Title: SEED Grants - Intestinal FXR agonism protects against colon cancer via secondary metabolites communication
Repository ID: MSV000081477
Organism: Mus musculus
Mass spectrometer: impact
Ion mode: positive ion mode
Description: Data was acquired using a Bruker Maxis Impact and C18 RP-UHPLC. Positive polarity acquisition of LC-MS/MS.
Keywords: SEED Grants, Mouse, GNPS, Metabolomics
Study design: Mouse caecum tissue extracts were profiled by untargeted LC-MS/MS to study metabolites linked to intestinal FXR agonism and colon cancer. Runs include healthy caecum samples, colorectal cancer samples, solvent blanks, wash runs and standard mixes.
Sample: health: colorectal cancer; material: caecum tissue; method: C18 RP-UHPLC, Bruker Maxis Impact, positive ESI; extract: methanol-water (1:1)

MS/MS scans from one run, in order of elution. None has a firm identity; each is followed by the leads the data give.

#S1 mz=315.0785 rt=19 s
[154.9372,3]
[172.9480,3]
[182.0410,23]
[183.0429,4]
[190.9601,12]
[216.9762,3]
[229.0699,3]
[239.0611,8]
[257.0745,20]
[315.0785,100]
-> Tentatively EDTA, O=C(O)CN(CCN(CC(=O)O)CC(=O)O)CC(=O)O (C10H16N2O8, [M+Na]+). Class: Carboxylic acids and derivatives. Confidence 0.58.
Candidates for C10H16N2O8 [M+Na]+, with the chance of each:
  EDTA, O=C(O)CN(CCN(CC(=O)O)CC(=O)O)CC(=O)O (0.58)
  C=COON(CCN(CC(=O)O)CC(=O)O)OOC=C (0.04)
  not listed (0.38)
Peak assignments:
  m/z 182.0410 C6H9NNaO4+ (C4H7NO4 lost)
  m/z 229.0699 C10H13O6+ (H3N2NaO2 lost)
  m/z 315.0785 C10H16N2NaO8+ precursor

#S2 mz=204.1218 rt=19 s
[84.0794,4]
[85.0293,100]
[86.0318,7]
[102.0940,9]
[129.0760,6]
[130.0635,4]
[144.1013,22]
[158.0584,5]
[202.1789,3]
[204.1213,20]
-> Composition C9H18NO4+; not identified further. A better scan would help confirm this. Confidence 0.97.
Peak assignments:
  m/z 85.0293 C4H5O2+ (C5H13NO2 lost)
  m/z 144.1013 C7H14NO2+ (C2H4O2 lost)
  m/z 204.1213 C9H18NO4+ precursor

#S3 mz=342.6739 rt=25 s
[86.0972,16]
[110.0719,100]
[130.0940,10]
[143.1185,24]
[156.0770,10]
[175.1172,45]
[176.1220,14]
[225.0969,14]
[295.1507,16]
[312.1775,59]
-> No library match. No confident formula. Low-mass fragments fit 86.0972 C5H12N+.

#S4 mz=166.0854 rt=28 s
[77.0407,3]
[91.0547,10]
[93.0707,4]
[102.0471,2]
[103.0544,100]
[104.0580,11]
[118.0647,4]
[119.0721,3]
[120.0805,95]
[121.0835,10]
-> Tentatively Phenylalanine, NC(Cc1ccccc1)C(=O)O (C9H11NO2, [M+H]+). Confidence 0.67.
Candidates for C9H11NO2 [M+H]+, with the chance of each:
  Phenylalanine, NC(Cc1ccccc1)C(=O)O (0.67)
  not listed (0.33)
Peak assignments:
  m/z 91.0547 C7H7+ (C2H5NO2 lost)
  m/z 103.0544 C8H7+ (CH5NO2 lost)
  m/z 120.0805 C8H10N+ (CH2O2 lost)

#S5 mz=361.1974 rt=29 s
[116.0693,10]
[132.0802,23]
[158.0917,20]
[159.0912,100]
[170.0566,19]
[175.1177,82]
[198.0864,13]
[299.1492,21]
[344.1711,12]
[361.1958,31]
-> [M+H]+ of C17H24N6O3; probably tryptophylarginine, NC(N)=NCCCC(NC(=O)C(N)Cc1c[nH]c2ccccc12)C(=O)O or a near isomer. Class: Carboxylic acids and derivatives. Confidence 0.72.
Candidates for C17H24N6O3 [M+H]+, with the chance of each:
  tryptophylarginine, NC(N)=NCCCC(NC(=O)C(N)Cc1c[nH]c2ccccc12)C(=O)O (0.72)
  N=C(N)NCCCC(N)C(=O)NC(Cc1c[nH]c2ccccc12)C(=O)O (0.04)
  not listed (0.24)
Peak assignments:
  m/z 132.0802 C9H10N+
  m/z 158.0917 C6H12N3O2+
  m/z 159.0912 C10H11N2+
  m/z 170.0566 C6H8N3O3+ (C11H17N3 lost)
  m/z 175.1177 C6H15N4O2+ (C11H10N2O lost)
  m/z 198.0864 C8H12N3O3+ (C9H13N3 lost)
  m/z 299.1492 C16H19N4O2+ (CH6N2O lost)
  m/z 344.1711 C17H22N5O3+ (NH3 lost)
  m/z 361.1958 C17H25N6O3+ precursor

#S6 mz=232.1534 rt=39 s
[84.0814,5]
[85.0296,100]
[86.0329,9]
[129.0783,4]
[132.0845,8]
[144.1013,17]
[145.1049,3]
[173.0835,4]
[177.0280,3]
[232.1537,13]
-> Composition C11H22NO4+; not identified further. A better scan would help confirm this.

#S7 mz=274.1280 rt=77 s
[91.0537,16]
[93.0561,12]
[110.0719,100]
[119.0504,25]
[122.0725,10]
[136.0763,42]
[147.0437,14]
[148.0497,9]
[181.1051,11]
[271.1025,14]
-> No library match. Ranked ion formulas (unconfirmed): C12H20NO6+, score 0.50. Assuming C12H20NO6+: fragments: 147.0437 C9H7O2+, 136.0763 C8H10NO+, 91.0537 C7H7+.

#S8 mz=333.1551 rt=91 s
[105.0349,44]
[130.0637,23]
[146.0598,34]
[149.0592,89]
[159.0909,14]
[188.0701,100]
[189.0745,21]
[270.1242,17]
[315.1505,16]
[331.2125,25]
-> Ion formula probably C16H21N4O4+. Confidence 0.59.
Candidates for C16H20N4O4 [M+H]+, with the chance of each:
  NC(=O)C(N)CCC(=O)NC(Cc1c[nH]c2ccccc12)C(=O)O (0.22)
  Glutaminyl-tryptophan, NC(=O)CCC(N)C(=O)NC(Cc1c[nH]c2ccccc12)C(=O)O (0.05)
  CC(NC(=O)CN)C(=O)NC(Cc1c[nH]c2ccccc12)C(=O)O (0.04)
  NC(=O)NCCCC(=O)NC(Cc1c[nH]c2ccccc12)C(=O)O (in silico) (0.03)
  not listed (0.66)
Peak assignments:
  m/z 130.0637 C9H8N+
  m/z 146.0598 C9H8NO+ (C7H13N3O3 lost)
  m/z 149.0592 C9H9O2+ (C7H12N4O2 lost)
  m/z 159.0909 C10H11N2+ (C6H10N2O4 lost)
  m/z 188.0701 C11H10NO2+ (C5H11N3O2 lost)
  m/z 270.1242 C15H16N3O2+ (CH5NO2 lost)

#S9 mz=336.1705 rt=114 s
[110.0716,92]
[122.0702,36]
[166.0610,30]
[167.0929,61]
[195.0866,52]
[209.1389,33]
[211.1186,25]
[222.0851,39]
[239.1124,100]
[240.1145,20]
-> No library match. No confident formula.

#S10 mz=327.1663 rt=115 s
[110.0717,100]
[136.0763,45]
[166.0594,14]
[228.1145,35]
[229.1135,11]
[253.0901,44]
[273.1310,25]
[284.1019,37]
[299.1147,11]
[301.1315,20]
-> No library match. No confident formula. Low-mass fragments fit 136.0763 C8H10NO+.

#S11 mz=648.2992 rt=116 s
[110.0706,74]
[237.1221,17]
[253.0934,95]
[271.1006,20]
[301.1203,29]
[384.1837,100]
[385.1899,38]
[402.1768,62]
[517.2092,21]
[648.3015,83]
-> C29H42N7O10+; most likely C29H41N7O10 as [M+H]+. No structure assigned. Confidence 0.84.
Peak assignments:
  m/z 110.0706 C5H8N3+
  m/z 237.1221 C12H17N2O3+
  m/z 253.0934 C10H13N4O4+
  m/z 648.3015 C29H42N7O10+ precursor

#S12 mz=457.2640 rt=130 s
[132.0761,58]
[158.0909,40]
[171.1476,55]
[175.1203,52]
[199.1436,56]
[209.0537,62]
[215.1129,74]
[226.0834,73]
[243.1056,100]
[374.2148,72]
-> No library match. No confident formula.

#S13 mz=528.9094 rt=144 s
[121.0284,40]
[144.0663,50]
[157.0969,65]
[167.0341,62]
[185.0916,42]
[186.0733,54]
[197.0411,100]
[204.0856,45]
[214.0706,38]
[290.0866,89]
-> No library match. No confident formula.

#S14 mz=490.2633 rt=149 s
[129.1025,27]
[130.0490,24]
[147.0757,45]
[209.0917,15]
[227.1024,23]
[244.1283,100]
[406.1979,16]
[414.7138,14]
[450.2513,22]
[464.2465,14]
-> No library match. No confident formula. Low-mass fragments fit 147.0757 C5H11N2O3+, 130.0490 C5H8NO3+, 129.1025 C6H13N2O+.

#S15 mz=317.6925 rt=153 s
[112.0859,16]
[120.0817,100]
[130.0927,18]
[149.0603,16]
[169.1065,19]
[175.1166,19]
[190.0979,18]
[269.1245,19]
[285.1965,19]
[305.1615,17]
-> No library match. No confident formula.

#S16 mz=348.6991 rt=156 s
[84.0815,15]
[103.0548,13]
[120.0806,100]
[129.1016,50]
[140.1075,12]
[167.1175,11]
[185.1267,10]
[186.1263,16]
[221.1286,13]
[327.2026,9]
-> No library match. No confident formula. Low-mass fragments fit 140.1075 C8H14NO+, 120.0806 C8H10N+, 103.0548 C8H7+, 84.0815 C5H10N+.

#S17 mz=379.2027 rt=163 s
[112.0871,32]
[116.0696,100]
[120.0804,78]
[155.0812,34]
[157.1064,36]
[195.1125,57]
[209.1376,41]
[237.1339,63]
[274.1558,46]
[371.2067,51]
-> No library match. No confident formula. Low-mass fragments fit 120.0804 C8H10N+, 116.0696 C5H10NO2+.

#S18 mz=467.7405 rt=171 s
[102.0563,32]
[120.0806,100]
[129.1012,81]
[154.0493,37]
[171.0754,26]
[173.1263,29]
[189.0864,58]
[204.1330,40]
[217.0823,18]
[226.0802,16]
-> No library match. No confident formula. Low-mass fragments fit 120.0806 C8H10N+.

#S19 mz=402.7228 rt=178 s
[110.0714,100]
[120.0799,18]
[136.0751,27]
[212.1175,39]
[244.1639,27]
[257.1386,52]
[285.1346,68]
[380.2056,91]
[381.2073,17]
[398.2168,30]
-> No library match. No confident formula. Low-mass fragments fit 120.0799 C8H10N+.

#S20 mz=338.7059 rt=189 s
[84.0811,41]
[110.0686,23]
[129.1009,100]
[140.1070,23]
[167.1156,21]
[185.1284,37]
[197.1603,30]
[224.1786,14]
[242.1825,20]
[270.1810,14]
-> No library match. No confident formula. Low-mass fragments fit 84.0811 C5H10N+.

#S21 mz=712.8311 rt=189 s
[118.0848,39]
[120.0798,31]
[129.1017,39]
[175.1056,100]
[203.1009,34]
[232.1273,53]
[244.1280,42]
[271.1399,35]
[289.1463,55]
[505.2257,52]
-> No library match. No confident formula. Low-mass fragments fit 118.0848 C5H12NO2+.

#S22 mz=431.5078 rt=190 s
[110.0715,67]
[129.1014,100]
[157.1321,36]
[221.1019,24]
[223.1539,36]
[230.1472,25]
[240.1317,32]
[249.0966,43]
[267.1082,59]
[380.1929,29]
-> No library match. No confident formula.

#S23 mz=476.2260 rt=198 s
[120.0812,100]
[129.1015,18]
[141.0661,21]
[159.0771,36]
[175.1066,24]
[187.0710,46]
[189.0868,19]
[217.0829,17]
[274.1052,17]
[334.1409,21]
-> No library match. No confident formula. Low-mass fragments fit 120.0812 C8H10N+.

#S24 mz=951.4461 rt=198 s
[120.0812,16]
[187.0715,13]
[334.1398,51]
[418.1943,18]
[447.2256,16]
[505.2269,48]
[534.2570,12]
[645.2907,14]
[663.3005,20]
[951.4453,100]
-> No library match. No confident formula. Low-mass fragments fit 120.0812 C8H10N+.

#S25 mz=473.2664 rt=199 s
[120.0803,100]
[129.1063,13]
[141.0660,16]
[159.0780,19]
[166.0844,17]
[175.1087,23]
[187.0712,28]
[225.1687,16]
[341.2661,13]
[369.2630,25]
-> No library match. No confident formula. Low-mass fragments fit 120.0803 C8H10N+.

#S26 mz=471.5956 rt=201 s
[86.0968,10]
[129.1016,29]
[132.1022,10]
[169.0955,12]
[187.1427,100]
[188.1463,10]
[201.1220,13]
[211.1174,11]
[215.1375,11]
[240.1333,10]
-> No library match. No confident formula. Low-mass fragments fit 132.1022 C6H14NO2+, 86.0968 C5H12N+.

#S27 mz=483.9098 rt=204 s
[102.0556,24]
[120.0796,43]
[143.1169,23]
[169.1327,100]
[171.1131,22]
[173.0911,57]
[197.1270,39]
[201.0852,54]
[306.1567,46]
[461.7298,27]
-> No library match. No confident formula. Low-mass fragments fit 102.0556 C4H8NO2+.

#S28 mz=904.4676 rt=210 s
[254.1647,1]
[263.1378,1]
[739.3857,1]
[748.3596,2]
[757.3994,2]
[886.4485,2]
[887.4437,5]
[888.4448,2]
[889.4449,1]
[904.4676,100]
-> [M+H]+ of C44H61N11O10; a weak lead is [des-Arg(9)]-bradykinin, N=C(N)NCCCC(N)C(=O)N1CCCC1C(=O)N1CCCC1C(=O)NCC(=O)NC(Cc1ccccc1)C(=O)NC(CO)C(=O)N1CCCC1C(=O)NC(Cc1ccccc1)C(=O)O or something close to it. A better scan would help confirm this. Confidence 0.50.
Candidates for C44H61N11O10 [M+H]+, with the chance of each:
  [des-Arg(9)]-bradykinin, N=C(N)NCCCC(N)C(=O)N1CCCC1C(=O)N1CCCC1C(=O)NCC(=O)NC(Cc1ccccc1)C(=O)NC(CO)C(=O)N1CCCC1C(=O)NC(Cc1ccccc1)C(=O)O (0.27)
  not listed (0.73)
Peak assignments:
  m/z 254.1647 C16H20N3+
  m/z 263.1378 C14H19N2O3+
  m/z 748.3596 C38H50N7O9+ (C6H12N4O lost)
  m/z 886.4485 C44H60N11O9+ (H2O lost)
  m/z 887.4437 C44H59N10O10+ (NH3 lost)
  m/z 889.4449 C43H59N11O10+•
  m/z 904.4676 C44H62N11O10+ precursor

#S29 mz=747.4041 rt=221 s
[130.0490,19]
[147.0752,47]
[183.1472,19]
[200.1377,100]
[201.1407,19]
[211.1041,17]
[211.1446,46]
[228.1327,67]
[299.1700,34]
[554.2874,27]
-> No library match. No confident formula. Low-mass fragments fit 147.0752 C5H11N2O3+, 130.0490 C5H8NO3+.

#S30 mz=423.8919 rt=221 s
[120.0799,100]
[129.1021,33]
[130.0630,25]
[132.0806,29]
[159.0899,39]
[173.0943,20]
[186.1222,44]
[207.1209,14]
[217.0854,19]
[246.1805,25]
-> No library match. No confident formula. Low-mass fragments fit 132.0806 C9H10N+, 120.0799 C8H10N+.

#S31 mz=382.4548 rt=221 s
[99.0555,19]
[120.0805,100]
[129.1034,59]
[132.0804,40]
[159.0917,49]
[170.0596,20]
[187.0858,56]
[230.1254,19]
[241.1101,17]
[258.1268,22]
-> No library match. No confident formula. Low-mass fragments fit 132.0804 C9H10N+, 120.0805 C8H10N+, 99.0555 C4H7N2O+.

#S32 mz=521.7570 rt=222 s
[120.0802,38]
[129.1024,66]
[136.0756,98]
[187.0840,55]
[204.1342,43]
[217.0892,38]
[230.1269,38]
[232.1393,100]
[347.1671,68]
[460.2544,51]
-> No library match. No confident formula. Low-mass fragments fit 129.1024 C6H13N2O+, 120.0802 C8H10N+.

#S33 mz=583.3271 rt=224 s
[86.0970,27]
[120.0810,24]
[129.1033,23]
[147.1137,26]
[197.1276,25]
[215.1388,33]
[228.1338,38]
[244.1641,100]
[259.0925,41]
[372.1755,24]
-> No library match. No confident formula. Low-mass fragments fit 120.0810 C8H10N+, 86.0970 C5H12N+.

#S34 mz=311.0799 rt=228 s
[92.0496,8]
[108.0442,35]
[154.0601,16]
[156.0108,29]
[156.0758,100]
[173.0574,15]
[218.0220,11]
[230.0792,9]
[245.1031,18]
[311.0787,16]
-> [M+H]+ of C12H14N4O4S, probably Sulfadimethoxine, COc1cc(NS(=O)(=O)c2ccc(N)cc2)nc(OC)n1. Confidence 0.78.
Candidates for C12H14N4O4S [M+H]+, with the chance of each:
  Sulfadimethoxine, COc1cc(NS(=O)(=O)c2ccc(N)cc2)nc(OC)n1 (0.78)
  sulphamoprine, COc1cc(OC)nc(NS(=O)(=O)c2ccc(N)cc2)n1 (0.09)
  Sulfadoxine, COc1ncnc(NS(=O)(=O)c2ccc(N)cc2)c1OC (0.05)
  not listed (0.08)
Peak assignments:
  m/z 92.0496 C6H6N+ from *c1ccc(N)cc1
  m/z 108.0442 C6H6NO+
  m/z 154.0601 C6H8N3O2+ from *Nc1cc(OC)nc(OC)n1
  m/z 156.0108 C6H6NO2S+ from *S(=O)(=O)c1ccc(N)cc1
  m/z 156.0758 C6H10N3O2+ from *Nc1cc(OC)nc(OC)n1
  m/z 173.0574 C9H7N3O+•
  m/z 218.0220 C6H8N3O4S+ from *S(=O)(=O)Nc1cc(OC)nc(OC)n1
  m/z 245.1031 C12H13N4O2+ (H2O2S lost)
  m/z 311.0787 C12H15N4O4S+ precursor
